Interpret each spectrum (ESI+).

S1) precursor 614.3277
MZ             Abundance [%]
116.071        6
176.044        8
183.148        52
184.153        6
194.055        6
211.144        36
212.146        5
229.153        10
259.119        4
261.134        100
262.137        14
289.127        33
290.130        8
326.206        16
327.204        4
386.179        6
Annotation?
Ion formula probably C30H44N7O7+. Eluted at 4.4 min.
Peaks: 229.153 C11H21N2O3+ | 211.144 C11H19N2O2+ | 194.055 C8H8N3O3+ | 183.148 C10H19N2O+ | 116.071 C5H10NO2+

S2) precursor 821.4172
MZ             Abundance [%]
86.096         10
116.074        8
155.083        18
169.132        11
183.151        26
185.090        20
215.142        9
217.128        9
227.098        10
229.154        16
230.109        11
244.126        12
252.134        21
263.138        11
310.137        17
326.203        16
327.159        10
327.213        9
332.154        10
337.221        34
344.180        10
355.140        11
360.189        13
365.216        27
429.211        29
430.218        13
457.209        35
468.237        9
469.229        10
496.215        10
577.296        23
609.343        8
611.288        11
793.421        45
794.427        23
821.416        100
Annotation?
Ion C41H57N8O10+, likely [M+H]+ of C41H56N8O10; structure open. Eluted at 4.5 min.
Peaks: 821.416 C41H57N8O10+ (precursor) | 793.421 C40H57N8O9+ (loss of CO) | 326.203 C11H28N5O6+ | 252.134 C12H18N3O3+ | 215.142 C15H19O+ | 183.151 C10H19N2O+ | 155.083 C7H11N2O2+ | 86.096 C5H12N+

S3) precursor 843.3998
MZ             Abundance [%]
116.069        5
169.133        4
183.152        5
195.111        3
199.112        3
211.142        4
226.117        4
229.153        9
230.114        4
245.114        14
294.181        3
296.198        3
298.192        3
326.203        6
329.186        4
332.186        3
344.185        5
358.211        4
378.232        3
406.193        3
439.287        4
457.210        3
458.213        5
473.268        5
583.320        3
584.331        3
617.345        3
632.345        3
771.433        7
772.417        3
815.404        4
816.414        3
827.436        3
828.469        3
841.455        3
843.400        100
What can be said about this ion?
Ion C41H56N8NaO10+, likely [M+Na]+ of C41H56N8O10; structure open. Another ion of the same compound would help confirm this. Eluted at 4.5 min.
Peaks: 843.400 C41H56N8NaO10+ (precursor) | 815.404 C40H56N8NaO9+ (loss of CO)

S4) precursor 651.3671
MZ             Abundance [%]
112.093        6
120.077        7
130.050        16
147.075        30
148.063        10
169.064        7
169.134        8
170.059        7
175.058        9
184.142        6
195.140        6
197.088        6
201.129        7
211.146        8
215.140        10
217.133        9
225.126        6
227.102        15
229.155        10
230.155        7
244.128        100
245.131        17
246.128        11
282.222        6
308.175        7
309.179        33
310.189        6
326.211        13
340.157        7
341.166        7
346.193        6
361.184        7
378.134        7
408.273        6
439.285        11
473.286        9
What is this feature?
Ion C31H51N6O9+, likely [M+H]+ of C31H50N6O9; structure open. This scan alone may not settle the call. Eluted at 4.5 min.
Peaks: 378.134 C17H20N3O7+ | 282.222 C20H28N+ | 246.128 C18H16N+ | 244.128 C10H18N3O4+ | 230.155 C15H20NO+ | 229.155 C11H21N2O3+ | 217.133 C13H17N2O+ | 215.140 C10H19N2O3+ | 201.129 C14H17O+ | 197.088 C4H13N4O5+ | 195.140 C12H19O2+ | 169.134 C9H17N2O+ | 169.064 C12H9O+ | 148.063 C6H6N5+ | 130.050 C5H8NO3+ | 120.077 C3H10N3O2+

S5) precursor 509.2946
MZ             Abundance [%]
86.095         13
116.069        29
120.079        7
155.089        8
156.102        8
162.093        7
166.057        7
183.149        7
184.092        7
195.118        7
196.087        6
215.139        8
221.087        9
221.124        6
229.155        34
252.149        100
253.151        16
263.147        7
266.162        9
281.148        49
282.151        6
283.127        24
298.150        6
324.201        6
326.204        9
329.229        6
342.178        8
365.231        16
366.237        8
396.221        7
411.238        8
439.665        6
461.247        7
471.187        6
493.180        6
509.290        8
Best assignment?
Ion formula probably C25H41N4O7+. Eluted at 4.6 min.
Peaks: 396.221 C24H30NO4+ (loss of CH11N3O3) | 329.229 C18H33O5+ (loss of C7H8N4O2) | 324.201 C14H30NO7+ (loss of C11H11N3) | 266.162 C11H24NO6+ | 263.147 C12H23O6+ | 252.149 C16H18N3+ | 229.155 C11H21N2O3+ | 221.124 C7H17N4O4+ | 221.087 C6H13N4O5+ | 215.139 C10H19N2O3+ | 196.087 C12H10N3+ | 195.118 C15H15+ | 184.092 C4H14N3O5+ | 183.149 C10H19N2O+ | 162.093 C10H12NO+ | 156.102 C8H14NO2+ | 120.079 C8H10N+ | 86.095 C5H12N+

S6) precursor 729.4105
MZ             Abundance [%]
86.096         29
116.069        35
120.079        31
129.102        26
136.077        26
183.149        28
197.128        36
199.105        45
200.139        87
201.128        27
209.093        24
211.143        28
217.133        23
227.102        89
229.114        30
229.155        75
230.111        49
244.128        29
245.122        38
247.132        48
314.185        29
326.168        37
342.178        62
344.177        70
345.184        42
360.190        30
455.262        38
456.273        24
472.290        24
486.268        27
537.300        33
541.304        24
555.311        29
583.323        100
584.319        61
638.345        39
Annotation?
Precursor loses C3H9NO2 to 638.345. Low-mass fragments fit 116.069 C5H10NO2+, 86.096 C5H12N+. Commonly read as 86.096 (leucine or isoleucine immonium), though other structures fit. Eluted at 4.6 min.

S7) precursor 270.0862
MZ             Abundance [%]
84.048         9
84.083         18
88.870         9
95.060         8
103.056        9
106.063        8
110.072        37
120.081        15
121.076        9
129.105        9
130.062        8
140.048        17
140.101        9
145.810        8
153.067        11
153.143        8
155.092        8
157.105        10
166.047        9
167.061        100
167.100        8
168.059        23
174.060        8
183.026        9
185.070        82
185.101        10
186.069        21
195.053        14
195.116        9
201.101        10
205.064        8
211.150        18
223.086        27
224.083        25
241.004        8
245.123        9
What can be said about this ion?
Ion formula probably C14H12N3O3+. Eluted at 4.6 min.
Peaks: 224.083 C13H10N3O+ (loss of CH2O2) | 195.053 C12H7N2O+ (loss of C2H5NO2) | 185.070 C11H9N2O+ (loss of C3H3NO2) | 167.061 C11H7N2+ (loss of C3H5NO3) | 140.048 C10H6N+ (loss of C4H6N2O3) | 103.056 C8H7+ (loss of C6H5N3O3) | 95.060 C5H7N2+ (loss of C9H5NO3)
Ranked candidates for C14H11N3O3 [M+H]+: O=C(O)CNC(=O)c1nccc2c1[nH]c1ccccc12 (in silico): 0.11 | something else: 0.89

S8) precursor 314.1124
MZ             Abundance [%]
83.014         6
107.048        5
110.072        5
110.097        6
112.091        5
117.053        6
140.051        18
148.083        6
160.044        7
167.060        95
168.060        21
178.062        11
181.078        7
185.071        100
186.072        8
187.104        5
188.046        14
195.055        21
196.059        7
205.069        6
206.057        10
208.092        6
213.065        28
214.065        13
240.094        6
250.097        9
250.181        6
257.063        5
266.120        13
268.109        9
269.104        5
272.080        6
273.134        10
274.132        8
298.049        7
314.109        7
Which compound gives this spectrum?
Tentatively CC(O)C(NC(=O)c1cc2c(cn1)[nH]c1ccccc12)C(=O)O (C16H15N3O4, [M+H]+). Eluted at 4.7 min.
Peaks: 268.109 C15H14N3O2+ (loss of CH2O2) | 250.097 C15H12N3O+ (loss of CH2O2 + H2O) | 213.065 C12H9N2O2+ (loss of C4H7NO2) | 206.057 C9H8N3O3+ (loss of C7H8O) | 195.055 C12H7N2O+ (loss of C4H9NO3) | 188.046 C9H6N3O2+ (loss of C7H10O2) | 185.071 C11H9N2O+ (loss of C5H7NO3) | 181.078 C12H9N2+ (loss of C4H7NO4) | 178.062 C8H8N3O2+ (loss of C8H8O2) | 167.060 C11H7N2+ (loss of C5H9NO4) | 140.051 C10H6N+ (loss of C6H10N2O4) | 110.072 C5H8N3+ | 83.014 C4H3O2+
Ranked candidates for C16H15N3O4 [M+H]+: CC(O)C(NC(=O)c1cc2c(cn1)[nH]c1ccccc12)C(=O)O: 0.60 | something else: 0.40

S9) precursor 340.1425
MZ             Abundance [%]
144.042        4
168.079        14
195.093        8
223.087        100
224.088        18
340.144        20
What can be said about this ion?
Ion formula probably C22H18N3O+. Eluted at 4.7 min.
Peaks: 340.144 C22H18N3O+ (precursor) | 223.087 C14H11N2O+ (loss of C8H7N) | 195.093 C13H11N2+ (loss of C9H7NO) | 168.079 C12H10N+ (loss of C10H8N2O)
Ranked candidates for C22H17N3O [M+H]+: Lysiformine, Oc1cnc(Cc2c[nH]c3ccccc23)cc1-c1c[nH]c2ccccc12: 0.46 | something else: 0.54

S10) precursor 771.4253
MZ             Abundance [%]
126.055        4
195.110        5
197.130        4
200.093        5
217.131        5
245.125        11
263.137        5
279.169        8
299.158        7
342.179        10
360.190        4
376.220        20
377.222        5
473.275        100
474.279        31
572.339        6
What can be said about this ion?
Ion formula probably C39H59N6O10+. Eluted at 4.7 min.
Peaks: 245.125 C9H17N4O4+ | 197.130 C10H17N2O2+ | 126.055 C6H8NO2+

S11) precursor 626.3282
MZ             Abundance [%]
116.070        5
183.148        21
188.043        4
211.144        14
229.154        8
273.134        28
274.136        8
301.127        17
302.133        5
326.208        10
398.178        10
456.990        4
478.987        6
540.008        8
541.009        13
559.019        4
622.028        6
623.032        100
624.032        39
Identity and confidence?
Ion C31H44N7O7+, likely [M+H]+ of C31H43N7O7; structure open. Much of the strong signal is not assigned to this ion. Eluted at 4.7 min.

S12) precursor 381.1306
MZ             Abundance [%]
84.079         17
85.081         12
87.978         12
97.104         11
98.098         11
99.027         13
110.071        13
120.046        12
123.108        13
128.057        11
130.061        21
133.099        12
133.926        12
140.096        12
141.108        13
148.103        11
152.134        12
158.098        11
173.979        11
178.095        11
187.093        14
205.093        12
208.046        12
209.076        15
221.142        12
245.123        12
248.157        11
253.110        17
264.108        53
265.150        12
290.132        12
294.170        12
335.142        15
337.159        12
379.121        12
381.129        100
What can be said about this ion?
Low-mass fragments fit 98.098 C6H12N+, 84.079 C5H10N+. Commonly read as 84.079 (lysine or pipecolate immonium), though other structures fit. Eluted at 4.8 min.

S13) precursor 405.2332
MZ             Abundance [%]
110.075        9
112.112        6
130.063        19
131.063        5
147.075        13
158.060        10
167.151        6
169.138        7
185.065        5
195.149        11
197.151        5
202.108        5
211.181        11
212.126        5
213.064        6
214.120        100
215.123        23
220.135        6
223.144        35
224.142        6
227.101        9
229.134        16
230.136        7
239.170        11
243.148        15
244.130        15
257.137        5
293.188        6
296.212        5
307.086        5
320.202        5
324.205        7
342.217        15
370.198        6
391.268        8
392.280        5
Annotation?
Low-mass fragments fit 147.075 C5H11N2O3+, 112.112 C7H14N+. Eluted at 4.8 min.

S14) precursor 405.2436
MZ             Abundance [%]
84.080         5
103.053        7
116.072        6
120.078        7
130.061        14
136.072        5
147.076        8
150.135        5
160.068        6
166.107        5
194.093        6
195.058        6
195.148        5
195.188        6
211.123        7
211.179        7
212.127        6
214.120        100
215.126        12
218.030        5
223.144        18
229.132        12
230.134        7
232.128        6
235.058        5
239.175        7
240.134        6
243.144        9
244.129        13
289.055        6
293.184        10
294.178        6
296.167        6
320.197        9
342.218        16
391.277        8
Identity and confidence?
Low-mass fragments fit 116.072 C5H10NO2+, 84.080 C5H10N+. Eluted at 4.8 min.

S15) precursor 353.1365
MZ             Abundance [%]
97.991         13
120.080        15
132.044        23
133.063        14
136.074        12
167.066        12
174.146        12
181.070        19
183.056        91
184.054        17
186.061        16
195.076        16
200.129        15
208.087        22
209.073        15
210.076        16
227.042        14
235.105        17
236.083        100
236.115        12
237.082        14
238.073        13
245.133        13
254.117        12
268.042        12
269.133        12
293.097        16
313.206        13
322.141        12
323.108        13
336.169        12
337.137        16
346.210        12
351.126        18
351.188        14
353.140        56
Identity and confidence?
Ion formula probably C22H17N4O+. This scan alone may not settle the call. Eluted at 4.8 min.

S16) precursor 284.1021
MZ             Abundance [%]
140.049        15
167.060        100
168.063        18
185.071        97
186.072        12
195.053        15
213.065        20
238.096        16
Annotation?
Tentatively 2-(9H-pyrido[3,4-b]indole-3-carbonylamino)propanoic acid, CC(NC(=O)c1cc2c(cn1)[nH]c1ccccc12)C(=O)O (C15H13N3O3, [M+H]+). Class: Indoles and derivatives. Eluted at 4.9 min.
Peaks: 238.096 C14H12N3O+ (loss of CH2O2) | 213.065 C12H9N2O2+ (loss of C3H5NO) | 195.053 C12H7N2O+ (loss of C3H7NO2) | 185.071 C11H9N2O+ (loss of C4H5NO2) | 167.060 C11H7N2+ (loss of C4H7NO3) | 140.049 C10H6N+ (loss of C5H8N2O3)
Ranked candidates for C15H13N3O3 [M+H]+: 2-(9H-pyrido[3,4-b]indole-3-carbonylamino)propanoic acid, CC(NC(=O)c1cc2c(cn1)[nH]c1ccccc12)C(=O)O: 0.51 | CC(NC(=O)c1nccc2c1[nH]c1ccccc12)C(=O)O (in silico): 0.08 | something else: 0.41

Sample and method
Source given for the study: environmental samples
MS platform: maXis
Preparation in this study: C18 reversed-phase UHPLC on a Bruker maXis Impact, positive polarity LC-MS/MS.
Setting: cave
Material: bacterial isolate
Data set: Cave Bacteria Metabolic Profiling
